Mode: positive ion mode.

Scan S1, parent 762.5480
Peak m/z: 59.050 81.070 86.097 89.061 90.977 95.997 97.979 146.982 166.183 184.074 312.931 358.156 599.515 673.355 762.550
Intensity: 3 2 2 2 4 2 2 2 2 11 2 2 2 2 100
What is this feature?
Low-mass fragments fit 86.097 C5H12N+, 81.070 C6H9+. RT = 50.2 min

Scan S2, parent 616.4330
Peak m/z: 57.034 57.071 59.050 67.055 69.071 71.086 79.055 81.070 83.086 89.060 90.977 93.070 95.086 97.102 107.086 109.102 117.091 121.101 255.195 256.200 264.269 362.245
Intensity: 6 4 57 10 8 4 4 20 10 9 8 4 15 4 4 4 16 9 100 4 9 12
label: [C3H5O+] - [C3H7O+] [C5H7+] [C5H9+] - - [C6H9+] [C6H11+] - - [C7H9+] [C7H11+] - [C8H11+] - [C6H13O2+] [C9H13+] [C15H27O3+] - [C18H34N+] [C22H34O4+•]
Annotation?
A weak lead: PE 28:1, C33H64NO8P, [M+H-H2O]+. Another ion of the same compound would help confirm this. Estimated probability 0.53. RT = 50.3 min

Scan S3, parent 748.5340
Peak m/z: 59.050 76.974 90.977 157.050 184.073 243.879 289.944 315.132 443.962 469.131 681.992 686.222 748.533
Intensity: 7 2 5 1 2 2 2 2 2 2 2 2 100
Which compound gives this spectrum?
Low-mass fragments fit 157.050 C7H9O4+, 59.050 C3H7O+. RT = 50.8 min

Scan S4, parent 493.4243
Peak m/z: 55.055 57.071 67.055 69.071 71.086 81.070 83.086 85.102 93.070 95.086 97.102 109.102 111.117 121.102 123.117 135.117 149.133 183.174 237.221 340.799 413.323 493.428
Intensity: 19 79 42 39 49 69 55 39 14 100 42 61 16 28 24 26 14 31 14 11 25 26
label: [C4H7+] [C4H9+] [C5H7+] [C5H9+] [C5H11+] [C6H9+] [C6H11+] [C6H13+] [C7H9+] [C7H11+] [C7H13+] [C8H13+] [C8H15+] [C9H13+] [C9H15+] [C10H15+] [C11H17+] [C12H23O+] [C16H29O+] - - [C31H57O4+ precursor]
What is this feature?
Tentative composition C31H57O4+. RT = 50.8 min

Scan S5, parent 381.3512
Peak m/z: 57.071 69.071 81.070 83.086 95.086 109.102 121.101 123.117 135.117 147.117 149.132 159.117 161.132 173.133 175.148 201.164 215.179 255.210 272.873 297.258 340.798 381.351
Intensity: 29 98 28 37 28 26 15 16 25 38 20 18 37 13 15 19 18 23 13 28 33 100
label: [C4H9+] [C5H9+] [C6H9+] [C6H11+] [C7H11+] [C8H13+] [C9H13+] [C9H15+] [C10H15+] [C11H15+] [C11H17+] [C12H15+] [C12H17+] [C13H17+] [C13H19+] [C15H21+] [C16H23+] - - - - [C28H45+ precursor]
Identity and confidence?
Composition C28H45+; not identified further. Estimated probability 0.99. RT = 51.4 min.
Possible structures for C28H46O [M+H-H2O]+ (probability): 24-Methylenecholesterol, C=C(CCC(C)C1CCC2C3CC=C4CC(O)CCC4(C)C3CCC12C)C(C)C 12%; not listed 88%

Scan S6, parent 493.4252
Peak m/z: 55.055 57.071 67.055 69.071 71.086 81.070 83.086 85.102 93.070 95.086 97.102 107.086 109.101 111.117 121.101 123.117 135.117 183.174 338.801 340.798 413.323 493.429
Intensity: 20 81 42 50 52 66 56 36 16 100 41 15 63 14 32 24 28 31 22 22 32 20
label: [C4H7+] [C4H9+] [C5H7+] [C5H9+] [C5H11+] [C6H9+] [C6H11+] [C6H13+] [C7H9+] [C7H11+] [C7H13+] [C8H11+] [C8H13+] [C8H15+] [C9H13+] [C9H15+] [C10H15+] [C12H23O+] - - - [C31H57O4+ precursor]
Which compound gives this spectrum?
Tentative composition C31H57O4+. RT = 52.0 min

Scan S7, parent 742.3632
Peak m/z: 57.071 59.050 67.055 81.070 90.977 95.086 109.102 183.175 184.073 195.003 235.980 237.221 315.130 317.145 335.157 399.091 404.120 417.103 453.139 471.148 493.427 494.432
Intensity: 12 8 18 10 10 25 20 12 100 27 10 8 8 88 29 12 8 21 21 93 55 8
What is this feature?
Low-mass fragments fit 109.102 C8H13+, 95.086 C7H11+, 81.070 C6H9+, 67.055 C5H7+. RT = 52.0 min

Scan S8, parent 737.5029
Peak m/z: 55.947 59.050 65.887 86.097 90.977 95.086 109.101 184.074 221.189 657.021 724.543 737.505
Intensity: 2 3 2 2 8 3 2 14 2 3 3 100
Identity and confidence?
Low-mass fragments fit 109.101 C8H13+, 95.086 C7H11+, 86.097 C5H12N+, 59.050 C3H7O+. RT = 52.0 min

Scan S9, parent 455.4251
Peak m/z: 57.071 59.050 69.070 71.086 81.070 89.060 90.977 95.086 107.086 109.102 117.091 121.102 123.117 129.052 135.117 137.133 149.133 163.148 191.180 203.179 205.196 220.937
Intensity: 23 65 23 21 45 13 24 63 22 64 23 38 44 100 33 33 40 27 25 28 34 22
label: [C4H9+] [C3H7O+] [C5H9+] [C5H11+] [C6H9+] - - [C7H11+] [C8H11+] [C8H13+] - [C9H13+] [C9H15+] - [C10H15+] [C10H17+] [C11H17+] [C12H19+] [C14H23+] [C15H23+] [C15H25+] -
Identity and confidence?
Likely formula C32H54O ([M+H]+, ion C32H55O+). Estimated probability 0.94. RT = 52.1 min

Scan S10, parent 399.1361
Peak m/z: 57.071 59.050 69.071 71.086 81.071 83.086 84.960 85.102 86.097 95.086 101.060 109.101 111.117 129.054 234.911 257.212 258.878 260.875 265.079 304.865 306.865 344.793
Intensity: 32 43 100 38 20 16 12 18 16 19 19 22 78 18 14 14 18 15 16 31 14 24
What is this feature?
Low-mass fragments fit 111.117 C8H15+, 109.101 C8H13+, 101.060 C5H9O2+, 95.086 C7H11+, 86.097 C5H12N+, 85.102 C6H13+, 83.086 C6H11+, 81.071 C6H9+, 71.086 C5H11+, 69.071 C5H9+. RT = 53.6 min

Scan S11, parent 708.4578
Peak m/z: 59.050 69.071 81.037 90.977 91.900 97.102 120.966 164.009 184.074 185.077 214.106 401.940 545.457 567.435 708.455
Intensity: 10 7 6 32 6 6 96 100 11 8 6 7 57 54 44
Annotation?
Composition C37H68NNaO8P+; not identified further. Another ion of the same compound would help confirm this. RT = 53.7 min

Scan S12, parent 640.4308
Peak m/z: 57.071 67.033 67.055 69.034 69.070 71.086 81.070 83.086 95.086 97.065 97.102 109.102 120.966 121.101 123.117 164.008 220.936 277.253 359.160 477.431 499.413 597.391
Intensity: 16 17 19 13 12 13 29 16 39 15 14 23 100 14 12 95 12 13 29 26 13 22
label: [C4H9+] - [C5H7+] [C4H5O+] [C5H9+] [C5H11+] [C6H9+] [C6H11+] [C7H11+] [C6H9O+] [C7H13+] [C8H13+] - [C9H13+] [C9H15+] [C2H8NNaO4P+] - [C19H33O+] [C15H29NaO6P+] - [C31H56NaO3+] [C31H59NaO7P+ loss of C2H5N]
Which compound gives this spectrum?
Composition C33H64NNaO7P+; not identified further. Estimated probability 0.98. RT = 53.8 min

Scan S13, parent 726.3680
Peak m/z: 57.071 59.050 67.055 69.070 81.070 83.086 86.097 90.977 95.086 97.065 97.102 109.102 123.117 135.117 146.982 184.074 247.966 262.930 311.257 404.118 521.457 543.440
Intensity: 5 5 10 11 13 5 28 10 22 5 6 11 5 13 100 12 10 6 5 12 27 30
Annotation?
Low-mass fragments fit 109.102 C8H13+, 97.102 C7H13+, 97.065 C6H9O+, 95.086 C7H11+, 86.097 C5H12N+, 83.086 C6H11+, 81.070 C6H9+, 69.070 C5H9+, 67.055 C5H7+. RT = 53.9 min

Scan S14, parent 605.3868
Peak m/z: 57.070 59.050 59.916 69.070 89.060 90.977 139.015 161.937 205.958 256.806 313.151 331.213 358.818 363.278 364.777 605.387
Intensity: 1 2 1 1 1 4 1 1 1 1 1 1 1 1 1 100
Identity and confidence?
Low-mass fragments fit 89.060 C4H9O2+, 69.070 C5H9+, 59.050 C3H7O+, 57.070 C4H9+. RT = 54.0 min

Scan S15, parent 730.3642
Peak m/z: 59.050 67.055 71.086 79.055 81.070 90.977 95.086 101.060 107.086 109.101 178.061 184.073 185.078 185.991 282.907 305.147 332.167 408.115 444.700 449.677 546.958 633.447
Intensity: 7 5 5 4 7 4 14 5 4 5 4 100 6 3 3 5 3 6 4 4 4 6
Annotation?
Candidate ion formulas, none certain: C35H56NO15+ (64% of fragment height). Low-mass fragments fit 109.101 C8H13+, 101.060 C5H9O2+, 95.086 C7H11+, 81.070 C6H9+, 67.055 C5H7+. RT = 54.2 min

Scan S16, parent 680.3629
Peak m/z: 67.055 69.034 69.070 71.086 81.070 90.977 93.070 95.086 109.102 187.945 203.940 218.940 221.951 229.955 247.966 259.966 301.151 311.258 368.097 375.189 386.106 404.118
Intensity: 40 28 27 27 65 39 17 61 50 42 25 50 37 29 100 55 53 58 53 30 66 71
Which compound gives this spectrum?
Low-mass fragments fit 109.102 C8H13+, 95.086 C7H11+, 93.070 C7H9+, 81.070 C6H9+, 71.086 C5H11+, 69.070 C5H9+, 69.034 C4H5O+, 67.055 C5H7+. RT = 54.4 min

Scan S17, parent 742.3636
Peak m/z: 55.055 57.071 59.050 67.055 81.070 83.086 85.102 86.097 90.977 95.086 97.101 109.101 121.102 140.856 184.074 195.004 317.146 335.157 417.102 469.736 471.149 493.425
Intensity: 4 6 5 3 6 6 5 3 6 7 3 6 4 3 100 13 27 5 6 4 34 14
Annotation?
Low-mass fragments fit 109.101 C8H13+, 95.086 C7H11+, 85.102 C6H13+, 83.086 C6H11+, 81.070 C6H9+, 59.050 C3H7O+. RT = 54.4 min

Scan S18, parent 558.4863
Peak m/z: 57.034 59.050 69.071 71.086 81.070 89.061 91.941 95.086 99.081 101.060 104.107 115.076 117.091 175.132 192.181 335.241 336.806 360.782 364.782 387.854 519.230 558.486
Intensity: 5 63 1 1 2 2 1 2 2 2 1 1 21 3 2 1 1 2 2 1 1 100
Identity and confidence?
Low-mass fragments fit 117.091 C6H13O2+, 57.034 C3H5O+. RT = 54.6 min

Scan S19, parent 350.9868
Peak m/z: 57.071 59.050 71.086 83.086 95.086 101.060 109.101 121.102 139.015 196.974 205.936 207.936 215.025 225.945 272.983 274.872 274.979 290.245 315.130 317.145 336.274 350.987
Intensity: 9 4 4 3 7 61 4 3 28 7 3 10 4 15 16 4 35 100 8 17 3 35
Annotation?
Low-mass fragments fit 101.060 C5H9O2+, 95.086 C7H11+, 57.071 C4H9+. RT = 54.9 min

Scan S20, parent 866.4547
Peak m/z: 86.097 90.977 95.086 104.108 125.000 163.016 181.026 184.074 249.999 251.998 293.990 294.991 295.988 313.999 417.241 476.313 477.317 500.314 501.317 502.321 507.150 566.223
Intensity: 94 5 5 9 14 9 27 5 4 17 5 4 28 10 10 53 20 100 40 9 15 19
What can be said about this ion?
Low-mass fragments fit 104.108 C5H14NO+, 95.086 C7H11+, 86.097 C5H12N+. RT = 55.0 min

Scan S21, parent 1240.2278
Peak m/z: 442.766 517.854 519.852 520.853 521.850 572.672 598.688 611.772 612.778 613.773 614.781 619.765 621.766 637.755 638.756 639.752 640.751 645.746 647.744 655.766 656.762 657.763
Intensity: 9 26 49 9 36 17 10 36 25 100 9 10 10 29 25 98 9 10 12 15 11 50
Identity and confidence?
Not annotated. RT = 55.1 min

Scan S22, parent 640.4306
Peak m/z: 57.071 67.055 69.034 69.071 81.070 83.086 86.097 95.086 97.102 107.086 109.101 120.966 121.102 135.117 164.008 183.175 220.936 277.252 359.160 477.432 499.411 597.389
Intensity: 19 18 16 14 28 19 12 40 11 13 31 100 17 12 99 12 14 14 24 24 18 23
label: [C4H9+] [C5H7+] [C4H5O+] [C5H9+] [C6H9+] [C6H11+] [C5H12N+] [C7H11+] [C7H13+] [C8H11+] [C8H13+] - [C9H13+] [C10H15+] [C2H8NNaO4P+] [C12H23O+] - [C17H34NaO+] [C15H29NaO6P+] [C31H57O3+] - [C31H59NaO7P+ loss of C2H5N]
Best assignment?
Composition C33H64NNaO7P+; not identified further. Class: Glycerophospholipids. Estimated probability 0.98. RT = 55.2 min

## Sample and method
Species: Vulcanidas insolatus
Mass spectrometer: Q Exactive
Preparation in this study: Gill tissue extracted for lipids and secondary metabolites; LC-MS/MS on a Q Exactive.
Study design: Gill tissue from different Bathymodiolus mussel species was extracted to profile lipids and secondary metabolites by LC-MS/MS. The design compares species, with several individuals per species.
Run details: material: gill tissue
Title: Bathymodiolus comp
Keywords: metabolomics
